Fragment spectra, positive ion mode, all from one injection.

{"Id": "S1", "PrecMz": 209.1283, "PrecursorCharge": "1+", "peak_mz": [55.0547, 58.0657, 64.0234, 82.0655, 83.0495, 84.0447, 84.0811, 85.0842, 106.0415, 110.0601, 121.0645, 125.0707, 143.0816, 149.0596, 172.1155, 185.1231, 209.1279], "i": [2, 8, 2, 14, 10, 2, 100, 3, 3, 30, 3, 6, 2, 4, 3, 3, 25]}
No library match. Formula: undetermined. Small ions: 110.0601 C6H8NO+, 84.0811 C5H10N+, 83.0495 C5H7O+, 82.0655 C5H8N+, 58.0657 C3H8N+. Possible markers: 84.0811 (lysine or pipecolate immonium). Retention 2.2 min.

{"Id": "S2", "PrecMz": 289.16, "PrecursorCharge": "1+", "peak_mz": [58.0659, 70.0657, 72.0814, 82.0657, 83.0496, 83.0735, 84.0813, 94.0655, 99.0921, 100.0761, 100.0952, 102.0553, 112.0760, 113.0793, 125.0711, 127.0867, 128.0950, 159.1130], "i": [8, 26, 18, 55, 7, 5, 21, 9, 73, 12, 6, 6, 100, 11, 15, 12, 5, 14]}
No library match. Formula: undetermined. Small ions: 159.1130 C7H15N2O2+, 127.0867 C6H11N2O+, 125.0711 C6H9N2O+, 112.0760 C6H10NO+, 102.0553 C4H8NO2+, 100.0761 C5H10NO+, 99.0921 C5H11N2+, 94.0655 C6H8N+, 84.0813 C5H10N+, 83.0496 C5H7O+, 82.0657 C5H8N+, 72.0814 C4H10N+, 70.0657 C4H8N+, 58.0659 C3H8N+. Possible markers: 84.0813 (lysine or pipecolate immonium), 70.0657 (proline immonium). Retention 2.1 min.

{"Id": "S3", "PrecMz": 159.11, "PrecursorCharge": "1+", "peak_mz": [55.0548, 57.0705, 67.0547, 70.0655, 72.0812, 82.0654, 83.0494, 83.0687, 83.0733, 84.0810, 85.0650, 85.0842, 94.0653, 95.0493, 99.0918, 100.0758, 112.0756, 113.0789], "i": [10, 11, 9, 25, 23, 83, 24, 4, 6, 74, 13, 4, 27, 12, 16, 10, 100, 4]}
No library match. Formula: undetermined. Retention 2.1 min.

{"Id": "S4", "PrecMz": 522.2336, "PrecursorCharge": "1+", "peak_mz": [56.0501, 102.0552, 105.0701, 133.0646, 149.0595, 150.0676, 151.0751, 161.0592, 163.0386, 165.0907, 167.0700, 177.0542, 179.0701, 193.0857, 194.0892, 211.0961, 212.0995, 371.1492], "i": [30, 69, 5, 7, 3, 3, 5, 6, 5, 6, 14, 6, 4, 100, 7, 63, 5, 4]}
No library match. Formula: undetermined. Small ions: 102.0552 C4H8NO2+, 56.0501 C3H6N+. Retention 2.2 min.

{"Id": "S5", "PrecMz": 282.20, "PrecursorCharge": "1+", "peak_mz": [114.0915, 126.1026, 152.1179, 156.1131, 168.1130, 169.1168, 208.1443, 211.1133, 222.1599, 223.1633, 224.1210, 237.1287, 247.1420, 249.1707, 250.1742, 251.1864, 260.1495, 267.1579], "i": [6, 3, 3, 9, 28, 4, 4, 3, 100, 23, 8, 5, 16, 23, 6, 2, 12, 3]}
Ion C14H25N4O2+, likely [M+H]+ of C14H24N4O2; structure open. The selected precursor is its M+1 isotope peak. Confidence 0.74. Retention 2.1 min.

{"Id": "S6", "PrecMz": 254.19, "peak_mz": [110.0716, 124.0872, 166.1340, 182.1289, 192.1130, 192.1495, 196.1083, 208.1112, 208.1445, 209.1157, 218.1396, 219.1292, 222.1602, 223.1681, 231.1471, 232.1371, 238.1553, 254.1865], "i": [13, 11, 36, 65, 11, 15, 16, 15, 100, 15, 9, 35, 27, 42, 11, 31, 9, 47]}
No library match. Formula: undetermined. Retention 2.2 min.

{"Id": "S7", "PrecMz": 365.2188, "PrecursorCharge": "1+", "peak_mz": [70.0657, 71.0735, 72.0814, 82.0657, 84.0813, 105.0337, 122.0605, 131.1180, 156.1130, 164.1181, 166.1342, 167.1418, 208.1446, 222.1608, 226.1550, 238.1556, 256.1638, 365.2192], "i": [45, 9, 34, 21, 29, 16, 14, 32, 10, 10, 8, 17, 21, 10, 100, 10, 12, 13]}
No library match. Formula: undetermined. Small ions: 166.1342 C9H16N3+, 164.1181 C9H14N3+, 156.1130 C7H14N3O+, 131.1180 C6H15N2O+, 122.0605 C7H8NO+, 84.0813 C5H10N+, 82.0657 C5H8N+, 72.0814 C4H10N+, 70.0657 C4H8N+. Possible markers: 84.0813 (lysine or pipecolate immonium), 70.0657 (proline immonium). Retention 2.2 min.

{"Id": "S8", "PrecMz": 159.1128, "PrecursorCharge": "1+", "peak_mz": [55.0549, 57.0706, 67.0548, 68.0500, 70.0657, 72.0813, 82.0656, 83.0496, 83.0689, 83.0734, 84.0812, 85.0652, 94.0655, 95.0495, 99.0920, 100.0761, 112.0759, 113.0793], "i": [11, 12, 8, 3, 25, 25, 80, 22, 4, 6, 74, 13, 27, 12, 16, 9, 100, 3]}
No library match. Formula: undetermined. Small ions: 112.0759 C6H10NO+, 100.0761 C5H10NO+, 99.0920 C5H11N2+, 85.0652 C5H9O+, 84.0812 C5H10N+, 83.0496 C5H7O+, 82.0656 C5H8N+, 72.0813 C4H10N+, 70.0657 C4H8N+, 67.0548 C5H7+, 57.0706 C4H9+, 55.0549 C4H7+. Possible markers: 84.0812 (lysine or pipecolate immonium), 70.0657 (proline immonium). Retention 2.1 min.

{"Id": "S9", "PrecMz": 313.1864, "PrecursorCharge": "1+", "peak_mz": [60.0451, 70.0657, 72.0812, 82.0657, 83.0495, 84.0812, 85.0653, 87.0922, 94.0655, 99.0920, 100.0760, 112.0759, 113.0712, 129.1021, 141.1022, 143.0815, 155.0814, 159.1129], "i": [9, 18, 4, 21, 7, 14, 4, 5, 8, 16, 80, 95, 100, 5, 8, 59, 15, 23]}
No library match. Formula: undetermined. Small ions: 159.1129 C7H15N2O2+, 143.0815 C6H11N2O2+, 113.0712 C5H9N2O+, 112.0759 C6H10NO+, 100.0760 C5H10NO+, 99.0920 C5H11N2+, 94.0655 C6H8N+, 84.0812 C5H10N+, 83.0495 C5H7O+, 82.0657 C5H8N+, 70.0657 C4H8N+, 60.0451 C2H6NO+. Possible markers: 70.0657 (proline immonium). Retention 2.1 min.

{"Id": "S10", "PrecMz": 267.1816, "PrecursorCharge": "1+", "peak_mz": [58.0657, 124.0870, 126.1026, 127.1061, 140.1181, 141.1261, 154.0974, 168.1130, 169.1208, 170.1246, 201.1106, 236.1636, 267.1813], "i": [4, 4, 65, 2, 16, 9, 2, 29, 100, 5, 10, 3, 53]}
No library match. Formula: undetermined. Small ions: 168.1130 C8H14N3O+, 140.1181 C7H14N3+, 126.1026 C6H12N3+. Retention 2.1 min.

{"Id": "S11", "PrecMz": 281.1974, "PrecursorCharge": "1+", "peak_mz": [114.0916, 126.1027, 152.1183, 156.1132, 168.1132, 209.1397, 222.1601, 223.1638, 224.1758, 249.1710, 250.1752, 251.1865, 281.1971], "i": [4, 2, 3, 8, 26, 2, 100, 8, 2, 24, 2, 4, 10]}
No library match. Formula: undetermined. Small ions: 168.1132 C8H14N3O+, 156.1132 C7H14N3O+. Retention 2.1 min.

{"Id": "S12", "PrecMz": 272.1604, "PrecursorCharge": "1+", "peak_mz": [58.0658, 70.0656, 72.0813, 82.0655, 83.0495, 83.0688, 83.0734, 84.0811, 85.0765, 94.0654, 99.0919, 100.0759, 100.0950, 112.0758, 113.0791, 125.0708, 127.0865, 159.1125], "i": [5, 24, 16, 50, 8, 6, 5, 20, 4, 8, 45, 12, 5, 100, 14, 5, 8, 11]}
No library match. Formula: undetermined. Small ions: 112.0758 C6H10NO+, 100.0759 C5H10NO+, 99.0919 C5H11N2+, 94.0654 C6H8N+, 84.0811 C5H10N+, 83.0495 C5H7O+, 82.0655 C5H8N+, 72.0813 C4H10N+, 70.0656 C4H8N+, 58.0658 C3H8N+. Possible markers: 84.0811 (lysine or pipecolate immonium), 70.0656 (proline immonium). Retention 2.2 min.

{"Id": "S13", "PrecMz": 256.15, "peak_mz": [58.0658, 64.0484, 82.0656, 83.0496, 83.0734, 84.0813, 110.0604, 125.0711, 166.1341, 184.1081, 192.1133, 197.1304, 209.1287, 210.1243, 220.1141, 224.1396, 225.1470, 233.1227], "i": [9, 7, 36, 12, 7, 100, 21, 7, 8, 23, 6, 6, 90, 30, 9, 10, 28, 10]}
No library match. Formula: undetermined. Small ions: 166.1341 C9H16N3+, 110.0604 C6H8NO+, 84.0813 C5H10N+, 83.0496 C5H7O+, 82.0656 C5H8N+, 58.0658 C3H8N+. Possible markers: 84.0813 (lysine or pipecolate immonium). Retention 2.2 min.

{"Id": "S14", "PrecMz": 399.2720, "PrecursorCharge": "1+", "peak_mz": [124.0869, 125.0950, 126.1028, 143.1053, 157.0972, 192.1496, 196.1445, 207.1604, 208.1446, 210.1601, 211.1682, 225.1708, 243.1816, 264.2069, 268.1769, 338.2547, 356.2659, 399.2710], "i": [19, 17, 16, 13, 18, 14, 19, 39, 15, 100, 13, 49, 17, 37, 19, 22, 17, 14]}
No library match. Formula: undetermined. Small ions: 126.1028 C6H12N3+, 124.0869 C6H10N3+. Retention 2.2 min.

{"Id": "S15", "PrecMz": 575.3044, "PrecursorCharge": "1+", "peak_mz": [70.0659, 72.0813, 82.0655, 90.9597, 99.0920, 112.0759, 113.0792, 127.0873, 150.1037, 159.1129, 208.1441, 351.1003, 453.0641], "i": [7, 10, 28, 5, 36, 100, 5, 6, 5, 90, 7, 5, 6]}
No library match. Formula: undetermined. Small ions: 127.0873 C6H11N2O+, 112.0759 C6H10NO+, 99.0920 C5H11N2+, 82.0655 C5H8N+, 72.0813 C4H10N+, 70.0659 C4H8N+. Retention 2.1 min.

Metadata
Organism: Euphorbiaceae
MS platform: Q-Exactive Plus
Preparation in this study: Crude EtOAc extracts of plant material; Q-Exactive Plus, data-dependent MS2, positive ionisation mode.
Sample: extract: ethyl acetate; material: plant crude extract; method: Q-Exactive Plus, ddMS2, positive mode; setting: New Caledonia
Study: New Caledonian Euphorbiaceae part1
Accession: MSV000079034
